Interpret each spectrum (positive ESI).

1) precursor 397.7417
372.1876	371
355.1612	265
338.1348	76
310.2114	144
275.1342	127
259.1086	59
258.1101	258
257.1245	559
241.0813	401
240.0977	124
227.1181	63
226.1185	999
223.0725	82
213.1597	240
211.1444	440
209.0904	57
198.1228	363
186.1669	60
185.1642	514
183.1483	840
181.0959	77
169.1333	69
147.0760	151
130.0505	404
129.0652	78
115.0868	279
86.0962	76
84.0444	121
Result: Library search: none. Formula: undetermined. Small ions: 147.0760 C5H11N2O3+, 130.0505 C5H8NO3+, 129.0652 C5H9N2O2+, 115.0868 C5H11N2O+, 86.0962 C5H12N+, 84.0444 C4H6NO+. Observed at 3.2 min.

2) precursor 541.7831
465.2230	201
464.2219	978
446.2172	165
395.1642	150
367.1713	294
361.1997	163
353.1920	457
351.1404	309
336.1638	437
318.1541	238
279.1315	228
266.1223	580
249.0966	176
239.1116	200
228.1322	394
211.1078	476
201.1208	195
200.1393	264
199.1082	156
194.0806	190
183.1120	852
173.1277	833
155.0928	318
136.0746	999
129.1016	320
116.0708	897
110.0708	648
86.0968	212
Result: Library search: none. Formula: undetermined. Small ions: 116.0708 C5H10NO2+, 110.0708 C5H8N3+, 86.0968 C5H12N+. Often a marker: 110.0708 (histidine immonium), 86.0968 (leucine or isoleucine immonium); isomers are possible. Observed at 3.0 min.

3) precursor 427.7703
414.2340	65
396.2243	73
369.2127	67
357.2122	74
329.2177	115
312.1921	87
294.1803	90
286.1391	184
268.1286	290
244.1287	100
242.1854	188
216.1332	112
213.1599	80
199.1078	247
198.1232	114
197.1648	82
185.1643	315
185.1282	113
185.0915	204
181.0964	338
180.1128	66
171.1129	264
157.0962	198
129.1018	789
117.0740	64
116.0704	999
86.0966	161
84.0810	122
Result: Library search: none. Formula: undetermined. Small ions: 171.1129 C8H15N2O2+, 116.0704 C5H10NO2+, 86.0966 C5H12N+, 84.0810 C5H10N+. Often a marker: 86.0966 (leucine or isoleucine immonium); isomers are possible. Observed at 3.1 min.

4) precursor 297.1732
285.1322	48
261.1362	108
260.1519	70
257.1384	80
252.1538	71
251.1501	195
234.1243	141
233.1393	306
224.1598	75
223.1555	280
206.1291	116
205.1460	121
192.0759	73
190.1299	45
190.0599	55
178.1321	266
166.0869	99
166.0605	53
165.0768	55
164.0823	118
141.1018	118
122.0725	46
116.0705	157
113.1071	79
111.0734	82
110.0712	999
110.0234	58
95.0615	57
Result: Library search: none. Formula: undetermined. Small ions: 113.1071 C6H13N2+, 110.0712 C5H8N3+. Often a marker: 110.0712 (histidine immonium); isomers are possible. Observed at 3.2 min.

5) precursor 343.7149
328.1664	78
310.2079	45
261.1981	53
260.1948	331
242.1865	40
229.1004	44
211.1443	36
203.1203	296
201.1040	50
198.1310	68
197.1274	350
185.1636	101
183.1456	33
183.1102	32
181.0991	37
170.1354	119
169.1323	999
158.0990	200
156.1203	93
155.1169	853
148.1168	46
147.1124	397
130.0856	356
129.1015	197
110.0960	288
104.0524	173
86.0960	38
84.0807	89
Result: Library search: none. Formula: undetermined. Small ions: 110.0960 C7H12N+, 84.0807 C5H10N+. Observed at 3.0 min.

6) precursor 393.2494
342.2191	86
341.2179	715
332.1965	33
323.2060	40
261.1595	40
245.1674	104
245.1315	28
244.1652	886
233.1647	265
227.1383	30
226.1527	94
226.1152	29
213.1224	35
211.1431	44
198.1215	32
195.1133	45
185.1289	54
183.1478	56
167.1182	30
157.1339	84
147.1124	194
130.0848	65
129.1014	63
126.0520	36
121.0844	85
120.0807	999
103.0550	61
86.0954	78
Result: Ion formula probably C20H33N4O4+. Observed at 3.1 min.
Peak formulas, by exact mass: 341.2179: C16H29N4O4+ (loss of C4H4); 323.2060: C16H27N4O3+ (loss of C4H6O); 244.1652: C11H22N3O3+; 233.1647: C14H21N2O+; 211.1431: C11H19N2O2+; 195.1133: C10H15N2O2+; 185.1289: C9H17N2O2+; 157.1339: C8H17N2O+; 147.1124: C6H15N2O2+; 129.1014: C6H13N2O+; 120.0807: C8H10N+; 103.0550: C8H7+

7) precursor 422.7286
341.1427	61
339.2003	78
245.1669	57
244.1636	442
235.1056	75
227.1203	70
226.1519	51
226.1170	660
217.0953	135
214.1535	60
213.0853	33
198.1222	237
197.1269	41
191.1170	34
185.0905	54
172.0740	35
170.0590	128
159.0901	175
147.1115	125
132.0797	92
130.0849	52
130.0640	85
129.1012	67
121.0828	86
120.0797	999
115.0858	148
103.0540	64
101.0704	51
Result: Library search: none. Formula: undetermined. Small ions: 115.0858 C5H11N2O+, 103.0540 C8H7+, 101.0704 C4H9N2O+. Observed at 3.0 min.

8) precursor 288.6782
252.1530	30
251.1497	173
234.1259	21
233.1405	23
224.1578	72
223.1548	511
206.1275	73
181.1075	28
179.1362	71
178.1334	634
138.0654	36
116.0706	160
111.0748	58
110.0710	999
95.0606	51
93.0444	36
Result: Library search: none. Formula: undetermined. Observed at 3.2 min.

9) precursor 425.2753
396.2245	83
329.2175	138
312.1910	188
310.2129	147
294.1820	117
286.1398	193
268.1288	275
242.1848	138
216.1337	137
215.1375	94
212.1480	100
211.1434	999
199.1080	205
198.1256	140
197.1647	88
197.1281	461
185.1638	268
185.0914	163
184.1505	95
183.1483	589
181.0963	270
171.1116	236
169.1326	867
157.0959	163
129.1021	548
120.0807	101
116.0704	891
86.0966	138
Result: Ion formula probably C21H37N4O5+. Observed at 3.2 min.
Peak formulas, by exact mass: 329.2175: C15H29N4O4+ (loss of C6H8O); 312.1910: C15H26N3O4+; 310.2129: C16H28N3O3+; 294.1820: C15H24N3O3+; 286.1398: C12H20N3O5+; 268.1288: C12H18N3O4+; 216.1337: C9H18N3O3+; 211.1434: C11H19N2O2+; 199.1080: C9H15N2O3+; 197.1647: C11H21N2O+; 197.1281: C10H17N2O2+; 185.0914: C8H13N2O3+; 183.1483: C10H19N2O+; 181.0963: C9H13N2O2+; 169.1326: C9H17N2O+; 129.1021: C6H13N2O+; 120.0807: C8H10N+; 116.0704: C5H10NO2+; 86.0966: C5H12N+

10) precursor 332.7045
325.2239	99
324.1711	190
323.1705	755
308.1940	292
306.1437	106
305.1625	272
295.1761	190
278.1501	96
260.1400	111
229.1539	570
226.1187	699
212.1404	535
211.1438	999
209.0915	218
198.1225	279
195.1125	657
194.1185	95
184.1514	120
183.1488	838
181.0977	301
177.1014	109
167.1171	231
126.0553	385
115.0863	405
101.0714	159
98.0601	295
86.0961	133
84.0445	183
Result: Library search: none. Formula: undetermined. Small ions: 126.0553 C6H8NO2+, 115.0863 C5H11N2O+, 101.0714 C4H9N2O+, 98.0601 C5H8NO+, 86.0961 C5H12N+, 84.0445 C4H6NO+. Often a marker: 84.0445 (glutamate or glutamine fragment); isomers are possible. Observed at 3.2 min.

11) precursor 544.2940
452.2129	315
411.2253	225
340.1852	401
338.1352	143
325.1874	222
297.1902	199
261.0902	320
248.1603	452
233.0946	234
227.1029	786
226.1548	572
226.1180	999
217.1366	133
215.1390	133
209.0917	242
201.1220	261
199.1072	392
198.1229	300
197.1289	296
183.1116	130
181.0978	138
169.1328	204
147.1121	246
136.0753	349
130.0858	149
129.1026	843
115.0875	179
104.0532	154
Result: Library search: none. Formula: undetermined. Small ions: 147.1121 C6H15N2O2+, 129.1026 C6H13N2O+. Observed at 3.2 min.

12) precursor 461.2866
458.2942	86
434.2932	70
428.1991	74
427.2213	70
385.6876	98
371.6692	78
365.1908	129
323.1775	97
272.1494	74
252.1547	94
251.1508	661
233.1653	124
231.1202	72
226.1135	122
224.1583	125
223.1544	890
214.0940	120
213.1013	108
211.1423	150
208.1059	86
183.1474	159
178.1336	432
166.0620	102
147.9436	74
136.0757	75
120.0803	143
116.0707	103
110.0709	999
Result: Ion formula probably C23H37N6O4+. Observed at 3.2 min.
Peak formulas, by exact mass: 272.1494: C14H18N5O+; 251.1508: C12H19N4O2+; 233.1653: C14H21N2O+; 231.1202: C7H15N6O3+; 223.1544: C11H19N4O+; 214.0940: C7H12N5O3+; 213.1013: C13H13N2O+; 211.1423: C9H17N5O+•; 178.1336: C10H16N3+; 166.0620: C7H8N3O2+; 136.0757: C8H10NO+; 120.0803: C8H10N+; 116.0707: C5H10NO2+; 110.0709: C5H8N3+

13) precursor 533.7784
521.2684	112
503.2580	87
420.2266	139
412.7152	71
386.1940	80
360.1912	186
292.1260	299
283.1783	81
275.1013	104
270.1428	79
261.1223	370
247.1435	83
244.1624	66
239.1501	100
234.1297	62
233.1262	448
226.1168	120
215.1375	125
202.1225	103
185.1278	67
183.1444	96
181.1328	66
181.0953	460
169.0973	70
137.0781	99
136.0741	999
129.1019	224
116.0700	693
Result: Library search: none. Formula: undetermined. Small ions: 169.0973 C8H13N2O2+, 116.0700 C5H10NO2+. Observed at 3.0 min.

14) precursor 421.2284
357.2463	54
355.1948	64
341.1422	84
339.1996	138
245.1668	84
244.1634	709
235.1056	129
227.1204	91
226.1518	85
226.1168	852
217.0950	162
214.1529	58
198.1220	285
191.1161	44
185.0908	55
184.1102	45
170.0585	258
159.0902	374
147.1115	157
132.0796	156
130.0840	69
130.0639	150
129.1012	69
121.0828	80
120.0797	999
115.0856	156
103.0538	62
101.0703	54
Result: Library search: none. Formula: undetermined. Small ions: 103.0538 C8H7+, 101.0703 C4H9N2O+. Observed at 3.0 min.

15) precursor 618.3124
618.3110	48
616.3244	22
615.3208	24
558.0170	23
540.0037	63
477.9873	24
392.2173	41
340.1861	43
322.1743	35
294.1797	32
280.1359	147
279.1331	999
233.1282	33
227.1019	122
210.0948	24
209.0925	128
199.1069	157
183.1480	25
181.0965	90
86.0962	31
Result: Tentatively CC(C)CC(NC(=O)C(CCC(=O)O)NC(=O)C1CCCN1)C(=O)N1CCCC1C(=O)NC(Cc1ccc(O)cc1)C(=O)O or a related isomer (C30H43N5O9, [M+H]+). Observed at 3.1 min.
Chance of each structure for C30H43N5O9 [M+H]+: CC(C)CC(NC(=O)C(CCC(=O)O)NC(=O)C1CCCN1)C(=O)N1CCCC1C(=O)NC(Cc1ccc(O)cc1)C(=O)O, p=8%; CC(C)CC(NC(=O)C1CCCN1C(=O)C(N)CCC(=O)O)C(=O)N1CCCC1C(=O)NC(Cc1ccc(O)cc1)C(=O)O (in silico), p=5%; CCC(C)C(NC(=O)C1CCCN1C(=O)C(N)CCC(=O)O)C(=O)N1CCCC1C(=O)NC(Cc1ccc(O)cc1)C(=O)O (in silico), p=4%; not listed, p=83%
Peak formulas, by exact mass: 618.3110: precursor; 392.2173: C20H30N3O5+; 340.1861: C16H26N3O5+; 279.1331: C14H19N2O4+; 227.1019: C10H15N2O4+; 209.0925: C10H13N2O3+; 199.1069: C9H15N2O3+; 181.0965: C9H13N2O2+

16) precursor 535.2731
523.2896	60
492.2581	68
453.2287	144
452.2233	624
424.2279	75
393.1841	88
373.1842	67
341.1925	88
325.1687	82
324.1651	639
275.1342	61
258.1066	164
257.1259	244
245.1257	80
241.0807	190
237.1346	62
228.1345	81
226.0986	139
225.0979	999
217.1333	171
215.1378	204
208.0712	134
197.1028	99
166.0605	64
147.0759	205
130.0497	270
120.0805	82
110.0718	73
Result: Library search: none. Formula: undetermined. Small ions: 147.0759 C5H11N2O3+, 130.0497 C5H8NO3+, 120.0805 C8H10N+. Observed at 3.0 min.

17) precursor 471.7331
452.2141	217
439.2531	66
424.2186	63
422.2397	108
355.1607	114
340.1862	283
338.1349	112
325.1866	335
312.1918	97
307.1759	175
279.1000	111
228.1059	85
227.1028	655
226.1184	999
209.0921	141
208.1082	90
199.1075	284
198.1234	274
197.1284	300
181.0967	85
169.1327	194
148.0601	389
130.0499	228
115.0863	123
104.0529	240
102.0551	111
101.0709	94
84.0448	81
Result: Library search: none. Formula: undetermined. Small ions: 130.0499 C5H8NO3+, 115.0863 C5H11N2O+, 102.0551 C4H8NO2+, 101.0709 C4H9N2O+, 84.0448 C4H6NO+. Observed at 3.2 min.

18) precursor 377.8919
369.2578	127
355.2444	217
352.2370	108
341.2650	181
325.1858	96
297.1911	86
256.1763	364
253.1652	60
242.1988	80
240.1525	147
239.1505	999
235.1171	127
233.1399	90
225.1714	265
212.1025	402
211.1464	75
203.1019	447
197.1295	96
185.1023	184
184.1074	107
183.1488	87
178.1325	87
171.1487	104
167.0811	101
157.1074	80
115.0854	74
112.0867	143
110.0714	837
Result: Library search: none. Formula: undetermined. Small ions: 112.0867 C5H10N3+. Observed at 3.1 min.

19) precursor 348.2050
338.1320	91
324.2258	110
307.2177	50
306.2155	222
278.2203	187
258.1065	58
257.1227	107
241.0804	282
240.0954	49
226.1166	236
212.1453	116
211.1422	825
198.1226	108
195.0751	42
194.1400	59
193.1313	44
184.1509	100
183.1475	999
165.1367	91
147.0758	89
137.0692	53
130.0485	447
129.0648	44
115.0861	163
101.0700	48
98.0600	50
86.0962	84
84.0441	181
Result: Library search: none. Formula: undetermined. Small ions: 147.0758 C5H11N2O3+, 115.0861 C5H11N2O+, 86.0962 C5H12N+, 84.0441 C4H6NO+. Often a marker: 84.0441 (glutamate or glutamine fragment); isomers are possible. Observed at 3.0 min.

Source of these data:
Organism: Homo sapiens
Acquired on: maXis
Sample: method: positive ESI, C18 RP-UPLC, maXis Impact, 10 uL injection; clinical group: healthy; extract: methanol-water (4:1); material: breast milk
Keywords: breast milk, GNPS, SEED CMI
Repository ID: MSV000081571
